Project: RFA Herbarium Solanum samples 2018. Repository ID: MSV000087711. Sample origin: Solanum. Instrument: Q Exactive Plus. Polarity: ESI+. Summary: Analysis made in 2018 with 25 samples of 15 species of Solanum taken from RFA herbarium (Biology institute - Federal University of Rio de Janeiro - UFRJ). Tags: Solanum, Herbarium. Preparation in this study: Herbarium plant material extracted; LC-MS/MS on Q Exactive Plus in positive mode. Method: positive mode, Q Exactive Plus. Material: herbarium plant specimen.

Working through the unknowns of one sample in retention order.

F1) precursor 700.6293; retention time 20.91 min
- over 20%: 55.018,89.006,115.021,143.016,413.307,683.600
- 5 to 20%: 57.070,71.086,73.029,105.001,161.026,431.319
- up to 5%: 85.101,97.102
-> Fragments with one fitting formula: 73.029 C3H5O2+, 71.086 C5H11+. No confident formula. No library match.

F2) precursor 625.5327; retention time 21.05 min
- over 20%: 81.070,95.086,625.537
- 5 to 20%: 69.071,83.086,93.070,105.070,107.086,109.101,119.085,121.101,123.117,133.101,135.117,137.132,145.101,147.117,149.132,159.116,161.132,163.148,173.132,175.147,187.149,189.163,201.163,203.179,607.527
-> Tentative composition C45H69O+. Estimated probability 0.58.
Peak formulas, by exact mass: m/z 69.071 C5H9+; m/z 81.070 C6H9+; m/z 83.086 C6H11+; m/z 93.070 C7H9+; m/z 95.086 C7H11+; m/z 105.070 C8H9+; m/z 107.086 C8H11+; m/z 109.101 C8H13+; m/z 119.085 C9H11+; m/z 121.101 C9H13+; m/z 123.117 C9H15+; m/z 133.101 C10H13+; m/z 135.117 C10H15+; m/z 137.132 C10H17+; m/z 145.101 C11H13+; m/z 147.117 C11H15+; m/z 149.132 C11H17+; m/z 159.116 C12H15+; m/z 161.132 C12H17+; m/z 163.148 C12H19+; m/z 173.132 C13H17+; m/z 175.147 C13H19+; m/z 187.149 C14H19+; m/z 189.163 C14H21+; m/z 201.163 C15H21+; m/z 203.179 C15H23+; m/z 625.537 C45H69O+ precursor

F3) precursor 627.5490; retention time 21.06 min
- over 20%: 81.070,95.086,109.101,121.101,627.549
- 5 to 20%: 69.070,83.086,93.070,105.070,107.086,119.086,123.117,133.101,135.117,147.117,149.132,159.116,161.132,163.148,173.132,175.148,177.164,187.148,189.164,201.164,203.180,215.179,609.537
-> Losses from the precursor: H2O to 609.537. Formula candidates: C45H71O+, score 0.81. Under C45H71O+: fragment formulas: 609.537 C45H69+, 215.179 C16H23+, 203.180 C15H23+, 201.164 C15H21+, 189.164 C14H21+, 187.148 C14H19+, 177.164 C13H21+, 175.148 C13H19+, 173.132 C13H17+, 163.148 C12H19+, 161.132 C12H17+, 159.116 C12H15+, 149.132 C11H17+, 147.117 C11H15+, 135.117 C10H15+, 133.101 C10H13+, 123.117 C9H15+, 121.101 C9H13+, 119.086 C9H11+, 109.101 C8H13+, 107.086 C8H11+, 105.070 C8H9+, 95.086 C7H11+, 93.070 C7H9+, 83.086 C6H11+, 81.070 C6H9+, 69.070 C5H9+. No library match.

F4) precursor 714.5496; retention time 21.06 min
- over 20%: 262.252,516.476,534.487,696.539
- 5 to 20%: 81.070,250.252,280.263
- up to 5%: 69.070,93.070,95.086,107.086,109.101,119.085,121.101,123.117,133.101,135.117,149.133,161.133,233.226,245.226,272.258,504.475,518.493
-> C40H76NO9+; most likely C40H75NO9 as [M+H]+. No structure assigned. Class: Sphingolipids. Estimated probability 0.97.
Peak formulas, by exact mass: m/z 81.070 C6H9+; m/z 95.086 C7H11+; m/z 109.101 C8H13+; m/z 121.101 C9H13+; m/z 135.117 C10H15+; m/z 245.226 C18H29+; m/z 250.252 C17H32N+; m/z 262.252 C18H32N+; m/z 280.263 C18H34NO+; m/z 516.476 C34H62NO2+; m/z 518.493 C34H64NO2+; m/z 534.487 C34H64NO3+; m/z 696.539 C40H74NO8+ loss of H2O

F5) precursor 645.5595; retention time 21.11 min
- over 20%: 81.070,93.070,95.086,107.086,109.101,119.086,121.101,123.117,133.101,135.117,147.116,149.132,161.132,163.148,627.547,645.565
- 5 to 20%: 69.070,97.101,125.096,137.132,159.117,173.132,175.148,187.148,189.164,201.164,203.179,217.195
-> Formula candidates: C45H73O2+, score 0.87. Under C45H73O2+: peaks explained: 217.195 C16H25+, 203.179 C15H23+, 201.164 C15H21+, 189.164 C14H21+, 187.148 C14H19+, 175.148 C13H19+, 173.132 C13H17+, 163.148 C12H19+, 161.132 C12H17+, 159.117 C12H15+, 149.132 C11H17+, 147.116 C11H15+, 137.132 C10H17+, 135.117 C10H15+, 133.101 C10H13+, 125.096 C8H13O+, 123.117 C9H15+, 121.101 C9H13+, 119.086 C9H11+, 109.101 C8H13+, 107.086 C8H11+, 97.101 C7H13+, 95.086 C7H11+, 93.070 C7H9+, 81.070 C6H9+, 69.070 C5H9+. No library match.

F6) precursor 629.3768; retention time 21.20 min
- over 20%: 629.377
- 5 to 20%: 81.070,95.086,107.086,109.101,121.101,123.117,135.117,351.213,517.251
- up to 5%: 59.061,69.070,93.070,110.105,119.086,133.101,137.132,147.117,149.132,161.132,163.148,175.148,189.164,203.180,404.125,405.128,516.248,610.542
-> Tentative composition C38H50N3O5+. What was isolated is the M+1 isotope of that ion. Estimated probability 0.84.

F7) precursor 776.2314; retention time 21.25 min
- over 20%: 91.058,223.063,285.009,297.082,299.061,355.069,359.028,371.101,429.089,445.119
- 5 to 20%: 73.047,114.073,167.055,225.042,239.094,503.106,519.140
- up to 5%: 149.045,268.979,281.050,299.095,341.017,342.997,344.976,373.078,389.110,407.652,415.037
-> Reads as siloxane background ion. Estimated probability 0.95.

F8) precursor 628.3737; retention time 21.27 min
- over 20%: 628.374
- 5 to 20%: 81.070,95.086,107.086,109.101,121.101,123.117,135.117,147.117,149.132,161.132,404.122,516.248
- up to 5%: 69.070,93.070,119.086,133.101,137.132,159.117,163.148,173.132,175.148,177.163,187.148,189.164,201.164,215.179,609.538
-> Likely Bemotrizinol, CCCCC(CC)COc1ccc(-c2nc(-c3ccc(OC)cc3)nc(-c3ccc(OCC(CC)CCCC)cc3O)n2)c(O)c1 (C38H49N3O5, [M+H]+). Estimated probability 0.71.
Possible structures for C38H49N3O5 [M+H]+ (probability): 0.71 Bemotrizinol, CCCCC(CC)COc1ccc(-c2nc(-c3ccc(OC)cc3)nc(-c3ccc(OCC(CC)CCCC)cc3O)n2)c(O)c1; 0.29 not listed
Peak formulas, by exact mass: m/z 69.070 C5H9+; m/z 81.070 C6H9+; m/z 93.070 C7H9+; m/z 95.086 C7H11+; m/z 107.086 C8H11+; m/z 109.101 C8H13+; m/z 119.086 C9H11+; m/z 121.101 C9H13+; m/z 123.117 C9H15+; m/z 133.101 C10H13+; m/z 135.117 C10H15+; m/z 137.132 C10H17+; m/z 147.117 C11H15+; m/z 149.132 C11H17+; m/z 159.117 C12H15+; m/z 161.132 C12H17+; m/z 163.148 C12H19+; m/z 173.132 C13H17+; m/z 175.148 C13H19+; m/z 177.163 C13H21+; m/z 187.148 C14H19+; m/z 189.164 C14H21+; m/z 201.164 C15H21+; m/z 215.179 C16H23+; m/z 516.248 C30H34N3O5+; m/z 628.374 C38H50N3O5+ precursor

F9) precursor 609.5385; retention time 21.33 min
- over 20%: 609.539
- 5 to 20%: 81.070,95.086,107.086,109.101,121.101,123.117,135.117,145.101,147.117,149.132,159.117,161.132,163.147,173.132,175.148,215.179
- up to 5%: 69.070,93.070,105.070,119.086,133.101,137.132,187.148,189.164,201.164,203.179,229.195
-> Formula candidates: C45H69+, score 0.64. Under C45H69+: fragment formulas: 229.195 C17H25+, 215.179 C16H23+, 203.179 C15H23+, 201.164 C15H21+, 189.164 C14H21+, 187.148 C14H19+, 175.148 C13H19+, 173.132 C13H17+, 163.147 C12H19+, 161.132 C12H17+, 159.117 C12H15+, 149.132 C11H17+, 147.117 C11H15+, 145.101 C11H13+, 137.132 C10H17+, 135.117 C10H15+, 133.101 C10H13+, 123.117 C9H15+, 121.101 C9H13+, 119.086 C9H11+, 109.101 C8H13+, 107.086 C8H11+, 105.070 C8H9+, 95.086 C7H11+, 93.070 C7H9+, 81.070 C6H9+, 69.070 C5H9+. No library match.

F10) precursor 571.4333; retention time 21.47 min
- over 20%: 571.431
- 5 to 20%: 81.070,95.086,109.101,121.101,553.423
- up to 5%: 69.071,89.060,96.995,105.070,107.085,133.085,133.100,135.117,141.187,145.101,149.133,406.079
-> Tentative composition C34H60NaO5+. Estimated probability 0.55.
Peak formulas, by exact mass: m/z 69.071 C5H9+; m/z 81.070 C6H9+; m/z 95.086 C7H11+; m/z 105.070 C8H9+; m/z 107.085 C8H11+; m/z 109.101 C8H13+; m/z 121.101 C9H13+; m/z 133.100 C10H13+; m/z 135.117 C10H15+; m/z 145.101 C11H13+; m/z 149.133 C11H17+; m/z 553.423 C34H58NaO4+ loss of H2O; m/z 571.431 C34H60NaO5+ precursor

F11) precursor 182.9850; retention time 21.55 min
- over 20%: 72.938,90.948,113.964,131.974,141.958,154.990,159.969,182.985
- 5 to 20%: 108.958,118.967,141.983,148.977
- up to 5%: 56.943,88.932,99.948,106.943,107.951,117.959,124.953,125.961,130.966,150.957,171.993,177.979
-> Reads as inorganic or metal-containing ion. Estimated probability 0.80.

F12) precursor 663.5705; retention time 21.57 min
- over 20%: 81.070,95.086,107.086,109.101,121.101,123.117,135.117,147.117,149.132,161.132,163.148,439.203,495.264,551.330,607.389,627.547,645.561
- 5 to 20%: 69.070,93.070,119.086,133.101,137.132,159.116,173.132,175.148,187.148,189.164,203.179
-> Tentative composition C45H75O3+. Estimated probability 0.59.
Peak formulas, by exact mass: m/z 69.070 C5H9+; m/z 81.070 C6H9+; m/z 93.070 C7H9+; m/z 95.086 C7H11+; m/z 107.086 C8H11+; m/z 109.101 C8H13+; m/z 119.086 C9H11+; m/z 121.101 C9H13+; m/z 123.117 C9H15+; m/z 133.101 C10H13+; m/z 135.117 C10H15+; m/z 137.132 C10H17+; m/z 147.117 C11H15+; m/z 149.132 C11H17+; m/z 159.116 C12H15+; m/z 161.132 C12H17+; m/z 163.148 C12H19+; m/z 173.132 C13H17+; m/z 175.148 C13H19+; m/z 187.148 C14H19+; m/z 189.164 C14H21+; m/z 203.179 C15H23+; m/z 645.561 C45H73O2+ loss of H2O

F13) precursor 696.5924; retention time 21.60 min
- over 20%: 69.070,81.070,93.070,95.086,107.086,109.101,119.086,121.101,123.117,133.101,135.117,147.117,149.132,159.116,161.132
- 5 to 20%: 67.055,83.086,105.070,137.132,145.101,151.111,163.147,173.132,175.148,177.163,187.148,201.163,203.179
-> Formula candidates: C45H78NO4+, score 0.84. Top candidate: [M+NH4]+ of C45H74O4. Under C45H78NO4+: fragment formulas: 203.179 C15H23+, 201.163 C15H21+, 187.148 C14H19+, 177.163 C13H21+, 175.148 C13H19+, 173.132 C13H17+, 163.147 C12H19+, 161.132 C12H17+, 159.116 C12H15+, 151.111 C10H15O+, 149.132 C11H17+, 147.117 C11H15+, 145.101 C11H13+, 137.132 C10H17+, 135.117 C10H15+, 133.101 C10H13+, 123.117 C9H15+, 121.101 C9H13+, 119.086 C9H11+, 109.101 C8H13+, 107.086 C8H11+, 105.070 C8H9+, 95.086 C7H11+, 93.070 C7H9+, 83.086 C6H11+, 81.070 C6H9+, 69.070 C5H9+, 67.055 C5H7+. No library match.

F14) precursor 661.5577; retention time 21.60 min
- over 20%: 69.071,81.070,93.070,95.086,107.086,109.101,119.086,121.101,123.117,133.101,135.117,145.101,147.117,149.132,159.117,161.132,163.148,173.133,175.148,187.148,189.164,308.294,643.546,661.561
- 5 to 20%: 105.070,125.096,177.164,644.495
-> Fragments with one fitting formula: 173.133 C13H17+, 163.148 C12H19+, 161.132 C12H17+, 159.117 C12H15+, 149.132 C11H17+, 147.117 C11H15+, 145.101 C11H13+, 135.117 C10H15+, 133.101 C10H13+, 125.096 C8H13O+, 123.117 C9H15+, 121.101 C9H13+, 119.086 C9H11+, 109.101 C8H13+, 107.086 C8H11+, 105.070 C8H9+, 95.086 C7H11+, 93.070 C7H9+, 81.070 C6H9+. No confident formula. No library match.

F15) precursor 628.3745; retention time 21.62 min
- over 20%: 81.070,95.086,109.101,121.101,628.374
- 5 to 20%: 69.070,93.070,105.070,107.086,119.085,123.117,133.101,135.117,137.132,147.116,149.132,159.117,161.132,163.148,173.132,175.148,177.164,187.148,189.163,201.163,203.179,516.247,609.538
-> Likely Bemotrizinol, CCCCC(CC)COc1ccc(-c2nc(-c3ccc(OC)cc3)nc(-c3ccc(OCC(CC)CCCC)cc3O)n2)c(O)c1 (C38H49N3O5, [M+H]+). Estimated probability 0.71.
Possible structures for C38H49N3O5 [M+H]+ (probability): 0.71 Bemotrizinol, CCCCC(CC)COc1ccc(-c2nc(-c3ccc(OC)cc3)nc(-c3ccc(OCC(CC)CCCC)cc3O)n2)c(O)c1; 0.29 not listed
Peak formulas, by exact mass: m/z 69.070 C5H9+; m/z 81.070 C6H9+; m/z 93.070 C7H9+; m/z 95.086 C7H11+; m/z 105.070 C8H9+; m/z 107.086 C8H11+; m/z 109.101 C8H13+; m/z 119.085 C9H11+; m/z 121.101 C9H13+; m/z 123.117 C9H15+; m/z 133.101 C10H13+; m/z 135.117 C10H15+; m/z 137.132 C10H17+; m/z 147.116 C11H15+; m/z 149.132 C11H17+; m/z 159.117 C12H15+; m/z 161.132 C12H17+; m/z 163.148 C12H19+; m/z 173.132 C13H17+; m/z 175.148 C13H19+; m/z 177.164 C13H21+; m/z 187.148 C14H19+; m/z 189.163 C14H21+; m/z 201.163 C15H21+; m/z 203.179 C15H23+; m/z 516.247 C30H34N3O5+; m/z 628.374 C38H50N3O5+ precursor

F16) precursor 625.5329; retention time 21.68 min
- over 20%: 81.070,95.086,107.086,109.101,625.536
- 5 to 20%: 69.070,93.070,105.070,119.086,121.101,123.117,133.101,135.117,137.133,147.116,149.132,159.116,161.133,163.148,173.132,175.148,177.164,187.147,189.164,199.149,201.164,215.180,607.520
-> Tentative composition C45H69O+. Estimated probability 0.58.
Peak formulas, by exact mass: m/z 69.070 C5H9+; m/z 81.070 C6H9+; m/z 93.070 C7H9+; m/z 95.086 C7H11+; m/z 105.070 C8H9+; m/z 107.086 C8H11+; m/z 109.101 C8H13+; m/z 119.086 C9H11+; m/z 121.101 C9H13+; m/z 123.117 C9H15+; m/z 133.101 C10H13+; m/z 135.117 C10H15+; m/z 137.133 C10H17+; m/z 147.116 C11H15+; m/z 149.132 C11H17+; m/z 159.116 C12H15+; m/z 161.133 C12H17+; m/z 163.148 C12H19+; m/z 173.132 C13H17+; m/z 175.148 C13H19+; m/z 177.164 C13H21+; m/z 187.147 C14H19+; m/z 189.164 C14H21+; m/z 199.149 C15H19+; m/z 201.164 C15H21+; m/z 215.180 C16H23+; m/z 625.536 C45H69O+ precursor

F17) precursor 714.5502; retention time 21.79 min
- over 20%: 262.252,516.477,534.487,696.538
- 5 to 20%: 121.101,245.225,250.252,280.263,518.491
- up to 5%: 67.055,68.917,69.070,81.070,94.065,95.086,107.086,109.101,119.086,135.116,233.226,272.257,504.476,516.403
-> C40H76NO9+; most likely C40H75NO9 as [M+H]+. No structure assigned. Class: Sphingolipids. Estimated probability 0.96.
Peak formulas, by exact mass: m/z 81.070 C6H9+; m/z 121.101 C9H13+; m/z 245.225 C18H29+; m/z 250.252 C17H32N+; m/z 262.252 C18H32N+; m/z 280.263 C18H34NO+; m/z 504.476 C33H62NO2+; m/z 516.477 C34H62NO2+; m/z 534.487 C34H64NO3+; m/z 696.538 C40H74NO8+ loss of H2O

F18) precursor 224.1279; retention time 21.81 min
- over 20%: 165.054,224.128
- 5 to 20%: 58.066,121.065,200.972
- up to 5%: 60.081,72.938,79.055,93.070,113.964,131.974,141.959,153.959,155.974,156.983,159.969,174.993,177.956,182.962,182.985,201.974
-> Tentative composition C12H18NO3+. Estimated probability 0.66.
Peak formulas, by exact mass: m/z 58.066 C3H8N+; m/z 60.081 C3H10N+; m/z 79.055 C6H7+; m/z 93.070 C7H9+; m/z 121.065 C8H9O+; m/z 165.054 C9H9O3+ loss of C3H9N; m/z 224.128 C12H18NO3+ precursor

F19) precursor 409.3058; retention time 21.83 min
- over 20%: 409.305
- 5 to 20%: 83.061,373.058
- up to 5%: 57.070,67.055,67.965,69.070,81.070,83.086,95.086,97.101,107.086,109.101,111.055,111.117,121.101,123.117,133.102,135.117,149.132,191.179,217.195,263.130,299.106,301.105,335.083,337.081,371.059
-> Fragments with one fitting formula: 149.132 C11H17+, 135.117 C10H15+, 123.117 C9H15+, 121.101 C9H13+, 111.117 C8H15+, 111.055 C5H7N2O+, 109.101 C8H13+, 107.086 C8H11+, 97.101 C7H13+, 95.086 C7H11+, 83.086 C6H11+, 83.061 C4H7N2+, 81.070 C6H9+, 69.070 C5H9+, 67.055 C5H7+. No confident formula. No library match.
